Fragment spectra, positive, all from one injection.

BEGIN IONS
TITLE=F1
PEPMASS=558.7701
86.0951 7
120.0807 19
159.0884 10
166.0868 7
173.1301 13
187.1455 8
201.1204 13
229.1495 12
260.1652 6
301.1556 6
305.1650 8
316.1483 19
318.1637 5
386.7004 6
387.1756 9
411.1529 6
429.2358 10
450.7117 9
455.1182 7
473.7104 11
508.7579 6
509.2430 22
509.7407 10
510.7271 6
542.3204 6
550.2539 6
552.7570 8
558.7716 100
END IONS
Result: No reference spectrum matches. Formula: undetermined. By mass alone: 166.0868 C9H12NO2+, 120.0807 C8H10N+. Commonly read as 120.0807 (phenylalanine immonium), though other structures fit. It comes off at 241 s.

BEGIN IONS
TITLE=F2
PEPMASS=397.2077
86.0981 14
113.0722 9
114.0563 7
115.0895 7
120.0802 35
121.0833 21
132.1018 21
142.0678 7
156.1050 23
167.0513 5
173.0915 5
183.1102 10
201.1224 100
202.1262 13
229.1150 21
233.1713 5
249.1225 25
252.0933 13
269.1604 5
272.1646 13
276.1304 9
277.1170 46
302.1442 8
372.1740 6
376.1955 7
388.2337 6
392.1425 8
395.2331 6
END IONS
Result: Ion formula probably C18H29N4O6+. It comes off at 242 s.
Annotated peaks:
- m/z 120.0802 C8H10N+
- m/z 132.1018 C6H14NO2+
- m/z 173.0915 C7H13N2O3+
- m/z 201.1224 C9H17N2O3+
- m/z 229.1150 C5H17N4O6+
- m/z 249.1225 C13H17N2O3+
- m/z 269.1604 C12H21N4O3+
- m/z 272.1646 C17H22NO2+
- m/z 277.1170 C14H17N2O4+

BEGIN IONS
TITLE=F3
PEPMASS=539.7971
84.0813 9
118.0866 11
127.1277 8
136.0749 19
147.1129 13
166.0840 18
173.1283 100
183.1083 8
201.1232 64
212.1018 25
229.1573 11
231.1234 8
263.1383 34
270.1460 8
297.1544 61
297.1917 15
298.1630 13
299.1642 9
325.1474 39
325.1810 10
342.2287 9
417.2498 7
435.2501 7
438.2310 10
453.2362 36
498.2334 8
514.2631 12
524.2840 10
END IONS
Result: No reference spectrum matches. Formula: undetermined. By mass alone: 118.0866 C5H12NO2+, 84.0813 C5H10N+. It comes off at 242 s.

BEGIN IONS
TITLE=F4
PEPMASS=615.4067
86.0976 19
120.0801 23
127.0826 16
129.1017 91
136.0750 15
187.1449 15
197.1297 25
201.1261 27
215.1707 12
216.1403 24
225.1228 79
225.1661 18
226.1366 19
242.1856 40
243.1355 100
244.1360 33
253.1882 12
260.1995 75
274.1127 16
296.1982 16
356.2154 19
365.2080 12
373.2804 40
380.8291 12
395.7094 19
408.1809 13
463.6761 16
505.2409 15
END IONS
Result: Ion formula probably C29H55N6O8+. It comes off at 245 s.
Annotated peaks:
- m/z 120.0801 C8H10N+
- m/z 129.1017 C6H13N2O+
- m/z 136.0750 C8H10NO+
- m/z 201.1261 C14H17O+
- m/z 225.1228 C11H17N2O3+
- m/z 225.1661 C6H21N6O3+
- m/z 242.1856 C12H24N3O2+
- m/z 243.1355 C12H15N6+
- m/z 253.1882 C12H23N5O+•
- m/z 260.1995 C17H26NO+
- m/z 274.1127 C9H16N5O5+
- m/z 365.2080 C19H29N2O5+
- m/z 373.2804 C18H37N4O4+

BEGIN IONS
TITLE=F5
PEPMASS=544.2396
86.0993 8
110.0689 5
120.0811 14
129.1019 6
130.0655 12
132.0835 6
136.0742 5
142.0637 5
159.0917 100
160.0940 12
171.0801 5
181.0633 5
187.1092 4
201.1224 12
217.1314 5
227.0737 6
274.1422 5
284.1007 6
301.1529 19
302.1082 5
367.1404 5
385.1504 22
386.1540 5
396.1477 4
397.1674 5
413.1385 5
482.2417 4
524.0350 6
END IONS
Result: Ion formula probably C26H34N5O8+. It comes off at 248 s.
Annotated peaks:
- m/z 120.0811 C8H10N+
- m/z 129.1019 C6H13N2O+
- m/z 130.0655 C9H8N+
- m/z 159.0917 C10H11N2+
- m/z 171.0801 C12H11O+
- m/z 201.1224 C9H17N2O3+
- m/z 302.1082 C10H16N5O6+
- m/z 367.1404 C19H19N4O4+
- m/z 385.1504 C19H21N4O5+
- m/z 397.1674 C24H21N4O2+
- m/z 482.2417 C25H32N5O5+

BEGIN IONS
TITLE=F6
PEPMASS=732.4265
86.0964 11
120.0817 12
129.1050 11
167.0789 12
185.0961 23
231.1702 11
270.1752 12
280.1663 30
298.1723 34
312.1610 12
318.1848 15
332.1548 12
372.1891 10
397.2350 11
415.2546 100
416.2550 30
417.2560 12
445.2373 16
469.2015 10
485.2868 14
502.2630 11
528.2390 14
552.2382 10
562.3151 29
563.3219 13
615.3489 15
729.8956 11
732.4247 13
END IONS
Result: C36H58N7O9+; most likely C36H57N7O9 as [M+H]+. No structure assigned. A better scan would help confirm this. It comes off at 248 s.
Annotated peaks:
- m/z 86.0964 C5H12N+
- m/z 185.0961 C13H13O+
- m/z 231.1702 C11H23N2O3+
- m/z 270.1752 C8H24N5O5+
- m/z 298.1723 C9H24N5O6+
- m/z 312.1610 C8H22N7O6+
- m/z 318.1848 C22H24NO+
- m/z 332.1548 C12H22N5O6+
- m/z 415.2546 C19H35N4O6+
- m/z 445.2373 C18H33N6O7+
- m/z 469.2015 C19H29N6O8+
- m/z 528.2390 C21H34N7O9+
- m/z 552.2382 C23H34N7O9+
- m/z 563.3219 C31H47O9+
- m/z 732.4247 precursor

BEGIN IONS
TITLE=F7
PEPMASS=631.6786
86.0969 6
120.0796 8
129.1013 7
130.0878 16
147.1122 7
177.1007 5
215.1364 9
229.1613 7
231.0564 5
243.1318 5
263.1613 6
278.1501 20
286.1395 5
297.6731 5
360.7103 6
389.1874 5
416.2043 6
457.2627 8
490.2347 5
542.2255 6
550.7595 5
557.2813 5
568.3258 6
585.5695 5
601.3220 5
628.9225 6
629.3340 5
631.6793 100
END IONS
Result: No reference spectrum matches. Formula: undetermined. By mass alone: 147.1122 C6H15N2O2+, 86.0969 C5H12N+. Commonly read as 86.0969 (leucine or isoleucine immonium), though other structures fit. It comes off at 248 s.

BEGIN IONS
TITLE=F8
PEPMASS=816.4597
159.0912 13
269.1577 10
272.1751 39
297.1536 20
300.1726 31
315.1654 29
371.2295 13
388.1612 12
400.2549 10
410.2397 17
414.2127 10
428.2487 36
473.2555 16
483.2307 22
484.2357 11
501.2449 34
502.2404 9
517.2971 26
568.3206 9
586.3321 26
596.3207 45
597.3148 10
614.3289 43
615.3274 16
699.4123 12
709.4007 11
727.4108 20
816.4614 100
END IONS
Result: Ion formula probably C39H62N9O10+. It comes off at 249 s.
Annotated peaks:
- m/z 159.0912 C10H11N2+
- m/z 272.1751 C16H22N3O+
- m/z 484.2357 C16H34N7O10+
- m/z 699.4123 C32H57N7O10+•
- m/z 709.4007 C36H53N8O7+
- m/z 727.4108 C36H55N8O8+
- m/z 816.4614 precursor

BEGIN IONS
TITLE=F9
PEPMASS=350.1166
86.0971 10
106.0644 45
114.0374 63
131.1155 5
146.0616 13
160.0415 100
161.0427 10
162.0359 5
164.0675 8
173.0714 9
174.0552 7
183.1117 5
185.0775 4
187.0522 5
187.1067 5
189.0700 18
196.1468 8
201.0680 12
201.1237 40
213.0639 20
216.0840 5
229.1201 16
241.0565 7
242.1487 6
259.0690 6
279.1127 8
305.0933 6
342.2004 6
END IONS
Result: Likely Ampicillin, CC1(C)SC2C(NC(=O)C(N)c3ccccc3)C(=O)N2C1C(=O)O or a close isomer (C16H19N3O4S, [M+H]+). It comes off at 262 s.
Structure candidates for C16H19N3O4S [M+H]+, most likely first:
- 0.48 Ampicillin, CC1(C)SC2C(NC(=O)C(N)c3ccccc3)C(=O)N2C1C(=O)O
- 0.09 CC1(C)SC(=O)C(NC(=O)C(N)c2ccccc2)=CNC1C(=O)O
- 0.06 CC1(C)SC2C(C(=O)O)N=C(C(N)c3ccccc3)N2C1C(=O)O
- 0.03 CC1(C(=O)O)CSC2C(NC(=O)C(N)c3ccccc3)C(=O)N2C1
- 0.34 something else
Annotated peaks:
- m/z 86.0971 C5H12N+
- m/z 106.0644 C7H8N+
- m/z 114.0374 C5H8NS+
- m/z 160.0415 C6H10NO2S+
- m/z 162.0359 C9H8NS+
- m/z 173.0714 C10H9N2O+
- m/z 174.0552 C10H8NO2+
- m/z 183.1117 C9H15N2O2+
- m/z 187.0522 C7H11N2O2S+
- m/z 187.1067 C8H15N2O3+
- m/z 201.0680 C8H13N2O2S+
- m/z 216.0840 C13H14NS+
- m/z 229.1201 C13H15N3O+•
- m/z 305.0933 C15H17N2O3S+

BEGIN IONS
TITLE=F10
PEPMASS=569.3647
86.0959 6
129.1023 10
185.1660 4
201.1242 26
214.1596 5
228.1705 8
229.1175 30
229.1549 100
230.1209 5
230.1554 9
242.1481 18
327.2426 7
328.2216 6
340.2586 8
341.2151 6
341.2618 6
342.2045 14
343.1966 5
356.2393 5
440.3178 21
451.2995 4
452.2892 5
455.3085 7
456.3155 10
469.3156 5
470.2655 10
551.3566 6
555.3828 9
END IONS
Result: Ion formula probably C27H49N6O7+. A better scan would help confirm this. It comes off at 273 s.
Annotated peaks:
- m/z 86.0959 C5H12N+
- m/z 129.1023 C6H13N2O+
- m/z 214.1596 C15H20N+
- m/z 228.1705 C11H22N3O2+
- m/z 229.1175 C10H17N2O4+
- m/z 229.1549 C11H21N2O3+
- m/z 327.2426 C21H31N2O+
- m/z 328.2216 C16H30N3O4+
- m/z 340.2586 C18H34N3O3+
- m/z 342.2045 C18H30O6+•
- m/z 343.1966 C15H27N4O5+
- m/z 356.2393 C14H34N3O7+
- m/z 455.3085 C24H43N2O6+
- m/z 456.3155 C22H42N5O5+
- m/z 551.3566 C27H47N6O6+

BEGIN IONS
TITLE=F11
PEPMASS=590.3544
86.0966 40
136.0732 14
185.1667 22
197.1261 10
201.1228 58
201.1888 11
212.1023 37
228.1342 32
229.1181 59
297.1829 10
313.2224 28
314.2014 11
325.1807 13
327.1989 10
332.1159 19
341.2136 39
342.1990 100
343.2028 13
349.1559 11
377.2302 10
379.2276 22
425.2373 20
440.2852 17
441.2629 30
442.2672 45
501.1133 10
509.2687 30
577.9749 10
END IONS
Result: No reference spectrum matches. Formula: undetermined. By mass alone: 86.0966 C5H12N+. Commonly read as 86.0966 (leucine or isoleucine immonium), though other structures fit. It comes off at 278 s.

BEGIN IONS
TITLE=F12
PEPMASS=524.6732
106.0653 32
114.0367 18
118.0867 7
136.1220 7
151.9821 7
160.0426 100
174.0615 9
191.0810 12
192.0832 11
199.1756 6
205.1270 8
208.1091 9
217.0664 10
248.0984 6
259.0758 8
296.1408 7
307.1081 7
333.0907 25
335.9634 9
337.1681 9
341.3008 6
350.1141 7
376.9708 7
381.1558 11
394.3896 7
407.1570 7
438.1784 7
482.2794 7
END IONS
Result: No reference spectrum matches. Formula: undetermined. By mass alone: 118.0867 C5H12NO2+, 106.0653 C7H8N+. It comes off at 291 s.

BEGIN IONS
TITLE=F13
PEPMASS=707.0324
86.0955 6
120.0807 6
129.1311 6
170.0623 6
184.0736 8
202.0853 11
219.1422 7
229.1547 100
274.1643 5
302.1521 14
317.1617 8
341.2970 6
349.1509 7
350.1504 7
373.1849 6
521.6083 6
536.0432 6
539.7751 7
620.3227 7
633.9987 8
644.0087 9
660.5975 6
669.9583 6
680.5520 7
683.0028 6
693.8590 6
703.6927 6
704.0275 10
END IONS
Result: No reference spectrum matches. Formula: undetermined. By mass alone: 120.0807 C8H10N+, 86.0955 C5H12N+. It comes off at 295 s.

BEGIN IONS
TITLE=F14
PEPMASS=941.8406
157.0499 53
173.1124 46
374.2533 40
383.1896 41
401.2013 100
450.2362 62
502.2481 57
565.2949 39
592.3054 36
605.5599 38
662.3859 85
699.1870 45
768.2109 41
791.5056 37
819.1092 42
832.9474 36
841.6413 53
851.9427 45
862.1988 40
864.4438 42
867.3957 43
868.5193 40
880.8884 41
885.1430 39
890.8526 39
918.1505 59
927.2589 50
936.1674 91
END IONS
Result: Ion formula probably C60H110NO6+. The selected precursor is its M+1 isotope peak. It comes off at 311 s.

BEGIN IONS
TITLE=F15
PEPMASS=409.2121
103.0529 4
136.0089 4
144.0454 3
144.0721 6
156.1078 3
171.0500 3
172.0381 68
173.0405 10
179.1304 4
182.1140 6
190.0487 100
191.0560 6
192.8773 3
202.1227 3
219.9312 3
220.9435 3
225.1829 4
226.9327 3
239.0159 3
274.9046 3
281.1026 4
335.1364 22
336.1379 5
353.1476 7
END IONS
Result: Ion formula probably C24H29N2O4+. A better scan would help confirm this. It comes off at 336 s.
Annotated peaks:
- m/z 172.0381 C10H6NO2+
- m/z 190.0487 C10H8NO3+
- m/z 335.1364 C20H19N2O3+
- m/z 353.1476 C20H21N2O4+

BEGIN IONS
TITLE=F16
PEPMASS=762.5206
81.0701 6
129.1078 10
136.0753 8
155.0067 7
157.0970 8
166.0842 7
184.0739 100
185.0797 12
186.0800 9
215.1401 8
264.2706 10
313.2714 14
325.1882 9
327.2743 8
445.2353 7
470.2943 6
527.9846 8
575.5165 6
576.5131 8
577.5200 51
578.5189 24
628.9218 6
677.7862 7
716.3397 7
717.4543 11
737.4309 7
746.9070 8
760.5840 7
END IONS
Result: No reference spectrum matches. Formula: undetermined. By mass alone: 157.0970 C7H13N2O2+, 81.0701 C6H9+. It comes off at 352 s.

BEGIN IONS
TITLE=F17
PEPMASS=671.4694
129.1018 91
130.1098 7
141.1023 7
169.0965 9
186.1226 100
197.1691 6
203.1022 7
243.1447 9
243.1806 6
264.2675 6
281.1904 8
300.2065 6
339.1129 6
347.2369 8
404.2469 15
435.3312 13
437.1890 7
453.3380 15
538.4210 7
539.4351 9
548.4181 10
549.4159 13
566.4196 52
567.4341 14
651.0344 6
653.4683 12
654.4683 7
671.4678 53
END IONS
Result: C33H63N6O8+; most likely C33H62N6O8 as [M+H]+. No structure assigned. It comes off at 357 s.
Annotated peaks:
- m/z 129.1018 C6H13N2O+
- m/z 141.1023 C7H13N2O+
- m/z 169.0965 C8H13N2O2+
- m/z 186.1226 C8H16N3O2+
- m/z 203.1022 C8H15N2O4+
- m/z 243.1447 C10H19N4O3+
- m/z 243.1806 C11H23N4O2+
- m/z 264.2675 C18H34N+
- m/z 281.1904 C20H25O+
- m/z 300.2065 C18H26N3O+
- m/z 339.1129 C22H15N2O2+
- m/z 347.2369 C25H31O+
- m/z 538.4210 C30H56N3O5+
- m/z 539.4351 C26H59N4O7+
- m/z 548.4181 C30H54N5O4+
- m/z 671.4678 precursor

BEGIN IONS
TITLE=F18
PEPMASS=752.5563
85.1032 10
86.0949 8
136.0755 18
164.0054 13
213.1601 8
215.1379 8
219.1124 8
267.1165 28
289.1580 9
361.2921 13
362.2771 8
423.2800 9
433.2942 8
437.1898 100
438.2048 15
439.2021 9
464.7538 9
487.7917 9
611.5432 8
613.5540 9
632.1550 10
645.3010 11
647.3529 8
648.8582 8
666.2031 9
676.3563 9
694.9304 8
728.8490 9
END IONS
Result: Ion formula probably C43H79NO7P+. A better scan would help confirm this. Some main peaks are unassigned, so the spectrum may be mixed. It comes off at 361 s.

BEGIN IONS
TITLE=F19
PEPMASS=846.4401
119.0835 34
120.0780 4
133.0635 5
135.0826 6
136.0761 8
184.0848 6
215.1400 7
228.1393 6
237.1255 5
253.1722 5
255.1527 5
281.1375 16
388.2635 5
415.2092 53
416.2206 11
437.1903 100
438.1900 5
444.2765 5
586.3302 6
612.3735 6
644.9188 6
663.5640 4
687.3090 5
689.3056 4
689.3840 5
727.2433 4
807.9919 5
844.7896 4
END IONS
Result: Ion formula probably C48H64NO12+. Another ion of the same compound would help confirm this. It comes off at 366 s.
Annotated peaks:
- m/z 136.0761 C8H10NO+
- m/z 237.1255 C17H17O+
- m/z 281.1375 C15H21O5+
- m/z 388.2635 C27H34NO+
- m/z 415.2092 C24H31O6+
- m/z 416.2206 C27H30NO3+
- m/z 437.1903 C33H25O+
- m/z 438.1900 C25H28NO6+
- m/z 612.3735 C32H54NO10+
- m/z 689.3840 C45H53O6+

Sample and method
Organism or sample type: Homo sapiens
Mass spectrometer: maXis
Preparation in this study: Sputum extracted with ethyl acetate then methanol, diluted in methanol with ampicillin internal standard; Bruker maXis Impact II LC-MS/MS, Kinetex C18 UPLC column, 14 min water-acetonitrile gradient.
Clinical group: cystic fibrosis
Method: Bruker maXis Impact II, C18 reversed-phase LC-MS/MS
Extract: ethyl acetate and methanol
Material: sputum
Title: Longitudinal CF Sputum Samples
Tags: Cystic Fibrosis
MassIVE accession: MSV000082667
